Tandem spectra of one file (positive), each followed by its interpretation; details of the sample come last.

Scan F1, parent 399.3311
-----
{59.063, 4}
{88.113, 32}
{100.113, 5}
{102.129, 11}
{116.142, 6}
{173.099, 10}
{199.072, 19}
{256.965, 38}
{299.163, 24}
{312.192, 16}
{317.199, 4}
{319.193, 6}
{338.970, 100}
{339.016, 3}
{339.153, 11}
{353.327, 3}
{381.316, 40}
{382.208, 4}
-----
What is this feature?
Fragments with one fitting formula: 102.129 C6H16N+, 88.113 C5H14N+. RT = 766 s

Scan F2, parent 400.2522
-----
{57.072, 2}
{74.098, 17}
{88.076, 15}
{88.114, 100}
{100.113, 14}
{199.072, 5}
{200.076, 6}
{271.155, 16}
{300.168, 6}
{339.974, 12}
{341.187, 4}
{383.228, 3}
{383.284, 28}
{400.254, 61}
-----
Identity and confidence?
Fragments with one fitting formula: 100.113 C6H14N+, 88.076 C4H10NO+, 74.098 C4H12N+. RT = 517 s

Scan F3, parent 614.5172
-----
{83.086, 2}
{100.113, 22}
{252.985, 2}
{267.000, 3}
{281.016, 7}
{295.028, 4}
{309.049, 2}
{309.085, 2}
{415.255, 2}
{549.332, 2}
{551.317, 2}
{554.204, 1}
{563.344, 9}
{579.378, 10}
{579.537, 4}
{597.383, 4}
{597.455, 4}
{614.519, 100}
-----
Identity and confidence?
Fragments with one fitting formula: 100.113 C6H14N+, 83.086 C6H11+. RT = 806 s

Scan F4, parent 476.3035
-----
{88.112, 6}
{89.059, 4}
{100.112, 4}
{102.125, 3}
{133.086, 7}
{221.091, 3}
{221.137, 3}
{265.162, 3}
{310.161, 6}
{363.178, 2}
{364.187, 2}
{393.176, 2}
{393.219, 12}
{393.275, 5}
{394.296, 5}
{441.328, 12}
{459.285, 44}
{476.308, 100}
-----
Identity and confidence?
Fragments with one fitting formula: 100.112 C6H14N+, 89.059 C4H9O2+, 88.112 C5H14N+. RT = 776 s

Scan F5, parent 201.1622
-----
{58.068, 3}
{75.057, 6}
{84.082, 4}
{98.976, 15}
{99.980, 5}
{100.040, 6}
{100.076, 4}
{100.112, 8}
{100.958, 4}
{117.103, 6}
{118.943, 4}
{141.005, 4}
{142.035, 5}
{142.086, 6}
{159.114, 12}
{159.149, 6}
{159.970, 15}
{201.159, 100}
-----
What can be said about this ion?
Fragments with one fitting formula: 117.103 C5H13N2O+, 100.040 C4H6NO2+, 84.082 C5H10N+, 75.057 C2H7N2O+. Commonly read as 84.082 (lysine or pipecolate immonium), though other structures fit. RT = 809 s

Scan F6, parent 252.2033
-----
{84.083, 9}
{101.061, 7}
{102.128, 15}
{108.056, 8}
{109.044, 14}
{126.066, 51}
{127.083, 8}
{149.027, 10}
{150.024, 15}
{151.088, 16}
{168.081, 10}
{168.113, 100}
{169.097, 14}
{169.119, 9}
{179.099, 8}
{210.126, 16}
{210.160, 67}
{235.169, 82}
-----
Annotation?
Fragments with one fitting formula: 102.128 C6H16N+. RT = 675 s

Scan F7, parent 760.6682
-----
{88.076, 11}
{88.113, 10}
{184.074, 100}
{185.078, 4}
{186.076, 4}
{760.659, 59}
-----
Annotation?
Fragments with one fitting formula: 88.113 C5H14N+, 88.076 C4H10NO+. RT = 630 s

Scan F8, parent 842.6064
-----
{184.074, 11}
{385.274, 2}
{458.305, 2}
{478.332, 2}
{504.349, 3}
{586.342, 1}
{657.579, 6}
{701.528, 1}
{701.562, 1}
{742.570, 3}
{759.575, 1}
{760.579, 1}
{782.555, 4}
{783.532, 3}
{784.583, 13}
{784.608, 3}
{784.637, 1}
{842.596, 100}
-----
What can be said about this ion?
A weak lead: PC O-40:6, C48H86NO7P, [M+Na]+. Another ion of the same compound would help confirm this. (p = 0.62). RT = 399 s.
Peaks:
- 759.575: C46H80O6P+ (C2H6NNaO lost)
- 783.532: C45H77NaO7P+ (C3H9N lost)
- 842.596: C48H86NNaO7P+ (precursor)

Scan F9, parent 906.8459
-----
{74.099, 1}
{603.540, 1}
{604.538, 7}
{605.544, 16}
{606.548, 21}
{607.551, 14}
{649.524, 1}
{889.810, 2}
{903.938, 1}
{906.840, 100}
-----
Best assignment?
Best ion formula, uncertain: C57H110NO6+. The selected precursor is its M+2 isotope peak. (p = 0.58). RT = 631 s

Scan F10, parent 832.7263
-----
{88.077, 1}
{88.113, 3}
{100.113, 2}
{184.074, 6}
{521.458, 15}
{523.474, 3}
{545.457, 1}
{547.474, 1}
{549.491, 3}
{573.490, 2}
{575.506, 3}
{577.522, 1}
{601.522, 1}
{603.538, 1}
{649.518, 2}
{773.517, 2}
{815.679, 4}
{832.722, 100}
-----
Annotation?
Fragments with one fitting formula: 100.113 C6H14N+, 88.113 C5H14N+. RT = 560 s

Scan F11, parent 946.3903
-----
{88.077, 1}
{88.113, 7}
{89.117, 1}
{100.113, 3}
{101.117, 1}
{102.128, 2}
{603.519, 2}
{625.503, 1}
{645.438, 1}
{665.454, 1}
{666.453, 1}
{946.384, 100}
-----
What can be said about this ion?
Fragments with one fitting formula: 102.128 C6H16N+, 100.113 C6H14N+, 88.113 C5H14N+, 88.077 C4H10NO+. RT = 623 s

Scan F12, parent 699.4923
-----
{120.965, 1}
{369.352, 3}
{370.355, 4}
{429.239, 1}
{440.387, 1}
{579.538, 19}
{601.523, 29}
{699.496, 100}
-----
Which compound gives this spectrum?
Ion formula C37H73NaO8P+; adduct and structure open. RT = 545 s

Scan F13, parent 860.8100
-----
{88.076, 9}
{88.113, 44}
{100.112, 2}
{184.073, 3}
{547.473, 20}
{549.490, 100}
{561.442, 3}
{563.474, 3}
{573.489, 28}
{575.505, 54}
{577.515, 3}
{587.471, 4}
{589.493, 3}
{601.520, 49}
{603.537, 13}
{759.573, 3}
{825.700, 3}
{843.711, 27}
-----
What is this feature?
Fragments with one fitting formula: 88.113 C5H14N+, 88.076 C4H10NO+. RT = 574 s

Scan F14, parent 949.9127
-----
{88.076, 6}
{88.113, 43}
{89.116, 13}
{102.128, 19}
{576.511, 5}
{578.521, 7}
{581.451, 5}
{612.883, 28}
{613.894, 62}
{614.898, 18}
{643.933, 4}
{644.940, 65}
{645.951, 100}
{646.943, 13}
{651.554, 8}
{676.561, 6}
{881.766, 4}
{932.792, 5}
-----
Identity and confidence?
Fragments with one fitting formula: 102.128 C6H16N+, 88.113 C5H14N+, 88.076 C4H10NO+. RT = 634 s

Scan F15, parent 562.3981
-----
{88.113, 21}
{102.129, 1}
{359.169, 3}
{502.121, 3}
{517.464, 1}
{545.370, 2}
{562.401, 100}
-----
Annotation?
Precursor loses NH3 to 545.370. Fragments with one fitting formula: 88.113 C5H14N+. RT = 724 s

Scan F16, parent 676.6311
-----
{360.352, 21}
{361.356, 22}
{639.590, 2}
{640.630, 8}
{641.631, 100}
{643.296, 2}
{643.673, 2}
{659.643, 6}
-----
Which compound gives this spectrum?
Likely inorganic or metal-containing ion. (p = 0.80). RT = 551 s

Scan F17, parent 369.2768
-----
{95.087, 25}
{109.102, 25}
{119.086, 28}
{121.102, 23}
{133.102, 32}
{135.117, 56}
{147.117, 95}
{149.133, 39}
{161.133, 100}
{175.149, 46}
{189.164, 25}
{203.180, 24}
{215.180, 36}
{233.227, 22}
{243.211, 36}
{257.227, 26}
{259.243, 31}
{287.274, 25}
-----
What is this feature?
Fragments with one fitting formula: 161.133 C12H17+, 149.133 C11H17+, 147.117 C11H15+, 135.117 C10H15+, 133.102 C10H13+, 121.102 C9H13+, 119.086 C9H11+, 109.102 C8H13+, 95.087 C7H11+. Candidate ion formulas, none certain: C25H37O2+ (96% of fragment height); C20H37N2O4+ (87% of fragment height); C23H38NaO2+ (96% of fragment height). RT = 640 s

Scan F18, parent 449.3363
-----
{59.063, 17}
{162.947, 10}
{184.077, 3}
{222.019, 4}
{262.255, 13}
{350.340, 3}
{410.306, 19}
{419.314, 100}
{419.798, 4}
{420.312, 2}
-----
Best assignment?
Candidate ion formulas, none certain: C26H45N2O4+ (56% of fragment height). RT = 453 s

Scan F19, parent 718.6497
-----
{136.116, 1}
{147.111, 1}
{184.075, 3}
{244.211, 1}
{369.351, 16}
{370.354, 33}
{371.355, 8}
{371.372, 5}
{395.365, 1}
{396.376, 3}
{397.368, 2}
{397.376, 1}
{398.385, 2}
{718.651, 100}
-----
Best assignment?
Ion formula C49H84NO2+; adduct and structure open. RT = 630 s

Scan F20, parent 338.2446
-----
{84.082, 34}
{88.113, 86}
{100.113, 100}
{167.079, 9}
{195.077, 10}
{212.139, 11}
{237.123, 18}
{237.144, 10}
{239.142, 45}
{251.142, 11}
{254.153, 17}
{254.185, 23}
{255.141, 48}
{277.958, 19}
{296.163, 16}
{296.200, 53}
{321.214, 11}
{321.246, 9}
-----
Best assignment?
Fragments with one fitting formula: 100.113 C6H14N+, 88.113 C5H14N+, 84.082 C5H10N+. Commonly read as 84.082 (lysine or pipecolate immonium), though other structures fit. RT = 742 s

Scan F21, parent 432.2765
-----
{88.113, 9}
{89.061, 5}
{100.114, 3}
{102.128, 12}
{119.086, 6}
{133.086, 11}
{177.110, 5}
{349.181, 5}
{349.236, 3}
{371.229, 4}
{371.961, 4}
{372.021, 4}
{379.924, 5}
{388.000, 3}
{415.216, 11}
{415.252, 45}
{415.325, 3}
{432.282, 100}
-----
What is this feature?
Fragments with one fitting formula: 119.086 C9H11+, 102.128 C6H16N+, 89.061 C4H9O2+, 88.113 C5H14N+. Candidate ion formulas, none certain: C22H42NO5S+ (50% of fragment height). RT = 772 s

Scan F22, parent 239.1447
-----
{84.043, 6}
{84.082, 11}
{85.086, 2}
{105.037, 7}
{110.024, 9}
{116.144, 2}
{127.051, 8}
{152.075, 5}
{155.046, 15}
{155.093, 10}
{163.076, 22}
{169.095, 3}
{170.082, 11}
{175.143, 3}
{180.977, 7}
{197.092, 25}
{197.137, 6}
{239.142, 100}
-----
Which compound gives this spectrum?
Fragments with one fitting formula: 116.144 C7H18N+. RT = 566 s

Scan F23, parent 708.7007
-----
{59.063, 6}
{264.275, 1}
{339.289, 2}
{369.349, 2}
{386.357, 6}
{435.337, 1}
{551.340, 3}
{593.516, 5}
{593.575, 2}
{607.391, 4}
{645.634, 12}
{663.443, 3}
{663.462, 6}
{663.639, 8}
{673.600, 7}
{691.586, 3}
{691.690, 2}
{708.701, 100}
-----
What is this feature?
Precursor loses C2H7N to 663.639. RT = 516 s

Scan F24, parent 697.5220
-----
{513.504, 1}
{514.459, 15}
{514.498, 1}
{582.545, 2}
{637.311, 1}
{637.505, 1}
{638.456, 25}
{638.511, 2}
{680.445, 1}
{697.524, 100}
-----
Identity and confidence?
Likely the lipid SM 32:1;O2 (C37H75N2O6P, [M+Na]+). (p = 0.80). RT = 325 s.
Peaks:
- 638.456: C34H66NNaO6P+ (C3H9N lost)
- 697.524: C37H75N2NaO6P+ (precursor)

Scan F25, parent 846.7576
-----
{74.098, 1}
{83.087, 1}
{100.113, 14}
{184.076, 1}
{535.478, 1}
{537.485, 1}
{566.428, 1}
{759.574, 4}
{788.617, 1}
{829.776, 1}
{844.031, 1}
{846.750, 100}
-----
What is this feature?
Fragments with one fitting formula: 100.113 C6H14N+, 83.087 C6H11+. RT = 572 s

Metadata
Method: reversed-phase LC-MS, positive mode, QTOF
Run type: pooled QC
Title: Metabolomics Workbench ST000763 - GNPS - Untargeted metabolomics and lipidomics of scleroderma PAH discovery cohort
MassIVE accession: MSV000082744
